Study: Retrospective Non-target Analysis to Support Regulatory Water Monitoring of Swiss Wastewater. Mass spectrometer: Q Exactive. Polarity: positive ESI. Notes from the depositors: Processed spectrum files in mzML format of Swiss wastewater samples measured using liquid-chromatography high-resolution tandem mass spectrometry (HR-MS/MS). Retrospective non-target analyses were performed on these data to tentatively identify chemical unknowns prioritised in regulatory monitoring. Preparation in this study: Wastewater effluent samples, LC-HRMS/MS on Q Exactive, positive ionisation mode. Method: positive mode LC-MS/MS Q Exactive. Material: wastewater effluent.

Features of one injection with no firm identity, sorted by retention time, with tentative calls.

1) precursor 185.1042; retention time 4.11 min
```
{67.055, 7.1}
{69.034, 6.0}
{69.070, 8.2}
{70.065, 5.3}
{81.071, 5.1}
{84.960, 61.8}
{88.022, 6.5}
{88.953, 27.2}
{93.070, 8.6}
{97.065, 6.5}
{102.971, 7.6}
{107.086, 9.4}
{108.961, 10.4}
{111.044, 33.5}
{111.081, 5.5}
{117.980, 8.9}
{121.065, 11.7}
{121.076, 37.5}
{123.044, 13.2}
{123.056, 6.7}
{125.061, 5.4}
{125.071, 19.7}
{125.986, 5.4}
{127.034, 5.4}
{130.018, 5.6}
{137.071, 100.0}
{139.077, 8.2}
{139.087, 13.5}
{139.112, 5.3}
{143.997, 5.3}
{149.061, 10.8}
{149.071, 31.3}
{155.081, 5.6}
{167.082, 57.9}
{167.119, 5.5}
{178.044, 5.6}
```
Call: Best ion formula, uncertain: C7H13N4O2+. This spectrum alone may not be enough to confirm it.

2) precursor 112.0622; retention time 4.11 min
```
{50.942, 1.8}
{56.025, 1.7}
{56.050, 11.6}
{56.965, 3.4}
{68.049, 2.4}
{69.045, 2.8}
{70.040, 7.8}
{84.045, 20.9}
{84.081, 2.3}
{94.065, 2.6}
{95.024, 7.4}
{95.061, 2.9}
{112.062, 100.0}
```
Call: Ion formula C3H6N5+; adduct and structure open.

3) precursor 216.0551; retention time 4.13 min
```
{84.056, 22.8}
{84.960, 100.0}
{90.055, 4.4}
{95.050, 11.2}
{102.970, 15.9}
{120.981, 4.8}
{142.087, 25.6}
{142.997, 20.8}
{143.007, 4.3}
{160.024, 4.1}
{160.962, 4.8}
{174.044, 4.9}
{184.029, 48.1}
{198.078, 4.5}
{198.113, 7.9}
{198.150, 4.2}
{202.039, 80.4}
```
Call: Reads as calcium adduct ion (CaC7H14NO4+). Confidence 0.68.

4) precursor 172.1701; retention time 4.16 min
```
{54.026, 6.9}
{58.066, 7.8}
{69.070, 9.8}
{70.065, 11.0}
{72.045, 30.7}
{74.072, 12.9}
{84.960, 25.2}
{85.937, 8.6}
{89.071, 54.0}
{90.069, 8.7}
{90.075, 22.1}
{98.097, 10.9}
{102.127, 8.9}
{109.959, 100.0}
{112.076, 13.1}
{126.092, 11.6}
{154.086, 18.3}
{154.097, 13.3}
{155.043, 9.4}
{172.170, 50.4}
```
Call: Best ion formula, uncertain: C10H22NO+.

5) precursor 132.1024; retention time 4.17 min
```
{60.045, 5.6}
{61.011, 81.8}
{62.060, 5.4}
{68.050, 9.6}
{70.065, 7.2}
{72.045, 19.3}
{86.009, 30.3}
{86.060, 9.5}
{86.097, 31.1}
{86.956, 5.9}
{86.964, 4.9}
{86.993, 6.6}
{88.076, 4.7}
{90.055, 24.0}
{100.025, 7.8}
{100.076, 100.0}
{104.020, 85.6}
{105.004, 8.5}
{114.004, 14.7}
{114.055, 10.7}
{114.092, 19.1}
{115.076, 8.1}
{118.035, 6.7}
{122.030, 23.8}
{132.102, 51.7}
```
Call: C6H14NO2+; most likely C6H13NO2 as [M+H]+. No structure assigned.

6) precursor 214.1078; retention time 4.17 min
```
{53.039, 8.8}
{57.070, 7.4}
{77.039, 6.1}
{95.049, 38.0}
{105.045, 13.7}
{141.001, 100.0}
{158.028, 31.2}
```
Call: Best ion formula, uncertain: C10H16NO4+. This spectrum alone may not be enough to confirm it. Some main peaks are unassigned, so the spectrum may be mixed.

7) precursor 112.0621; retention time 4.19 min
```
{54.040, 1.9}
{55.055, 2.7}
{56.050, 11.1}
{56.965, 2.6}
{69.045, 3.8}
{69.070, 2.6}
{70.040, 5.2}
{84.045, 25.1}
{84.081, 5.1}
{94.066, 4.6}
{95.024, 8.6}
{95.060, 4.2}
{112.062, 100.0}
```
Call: Ion formula C3H6N5+; adduct and structure open.

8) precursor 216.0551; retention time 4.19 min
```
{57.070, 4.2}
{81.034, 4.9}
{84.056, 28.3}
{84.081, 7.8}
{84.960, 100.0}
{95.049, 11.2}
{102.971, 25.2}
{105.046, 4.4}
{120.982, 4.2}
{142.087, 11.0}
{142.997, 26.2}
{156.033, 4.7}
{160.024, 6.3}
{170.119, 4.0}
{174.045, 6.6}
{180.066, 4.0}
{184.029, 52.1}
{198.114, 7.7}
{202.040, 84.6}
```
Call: Mass differences fit CH4O to 184.029. Small ions: 142.087 C7H12NO2+, 95.049 C6H7O+, 84.081 C5H10N+, 84.056 C3H6N3+. No formula scored well. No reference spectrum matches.

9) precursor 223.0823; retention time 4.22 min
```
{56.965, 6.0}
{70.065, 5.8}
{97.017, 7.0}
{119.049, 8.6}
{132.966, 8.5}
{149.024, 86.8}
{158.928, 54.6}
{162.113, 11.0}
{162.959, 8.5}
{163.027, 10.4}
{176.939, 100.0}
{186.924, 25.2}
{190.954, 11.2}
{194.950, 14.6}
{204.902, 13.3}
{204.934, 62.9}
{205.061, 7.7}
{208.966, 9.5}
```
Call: Reads as inorganic or metal-containing ion. Confidence 0.80.

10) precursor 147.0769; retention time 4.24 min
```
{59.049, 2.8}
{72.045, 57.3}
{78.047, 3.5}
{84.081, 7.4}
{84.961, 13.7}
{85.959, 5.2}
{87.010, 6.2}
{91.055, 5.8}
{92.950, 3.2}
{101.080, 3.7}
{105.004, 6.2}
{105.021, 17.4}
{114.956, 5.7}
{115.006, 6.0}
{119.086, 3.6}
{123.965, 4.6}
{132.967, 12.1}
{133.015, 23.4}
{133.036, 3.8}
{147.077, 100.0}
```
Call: C5H11N2O3+; most likely C5H10N2O3 as [M+H]+. No structure assigned.

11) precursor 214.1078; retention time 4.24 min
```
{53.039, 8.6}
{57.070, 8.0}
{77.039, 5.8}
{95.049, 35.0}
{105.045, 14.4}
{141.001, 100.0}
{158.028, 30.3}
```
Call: Best ion formula, uncertain: C10H16NO4+. This spectrum alone may not be enough to confirm it. Some main peaks are unassigned, so the spectrum may be mixed.

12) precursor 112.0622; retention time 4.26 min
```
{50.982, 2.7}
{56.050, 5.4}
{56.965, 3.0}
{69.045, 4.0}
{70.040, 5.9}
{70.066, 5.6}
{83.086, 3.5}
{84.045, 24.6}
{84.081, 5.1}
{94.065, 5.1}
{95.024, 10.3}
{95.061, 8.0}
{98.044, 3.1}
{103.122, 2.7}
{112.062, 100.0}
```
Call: Ion formula C3H6N5+; adduct and structure open.

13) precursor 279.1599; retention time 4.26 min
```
{57.070, 9.4} <C4H9+>
{149.024, 100.0} <C8H5O3+>
{150.027, 90.9}
{262.094, 6.6}
```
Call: C16H23O4+; most likely C16H22O4 as [M+H]+. No structure assigned. Class: Benzene and substituted derivatives. Confidence 0.82.
Candidates for C16H22O4 [M+H]+, with the chance of each: 26% Dibutyl phthalate, CCCCOC(=O)c1ccccc1C(=O)OCCCC; 9% Diisobutyl phthalate, CC(C)COC(=O)c1ccccc1C(=O)OCC(C)C; 4% Octyl hydrogen phthalate, CCCCCCCCOC(=O)c1ccccc1C(=O)O; 61% none of these

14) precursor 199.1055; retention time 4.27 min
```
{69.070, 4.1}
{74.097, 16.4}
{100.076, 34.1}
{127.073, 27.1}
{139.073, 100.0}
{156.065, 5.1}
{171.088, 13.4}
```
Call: C9H15N2O3+; most likely C9H14N2O3 as [M+H]+. No structure assigned. Some main peaks are unassigned, so the spectrum may be mixed.

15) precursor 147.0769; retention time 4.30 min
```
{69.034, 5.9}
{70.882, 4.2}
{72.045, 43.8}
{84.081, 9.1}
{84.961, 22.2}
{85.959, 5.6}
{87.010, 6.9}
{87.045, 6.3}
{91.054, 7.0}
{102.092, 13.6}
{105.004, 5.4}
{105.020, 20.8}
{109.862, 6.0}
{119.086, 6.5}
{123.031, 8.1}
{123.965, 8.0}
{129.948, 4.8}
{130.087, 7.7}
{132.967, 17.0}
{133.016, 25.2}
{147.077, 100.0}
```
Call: C5H11N2O3+; most likely C5H10N2O3 as [M+H]+. No structure assigned.
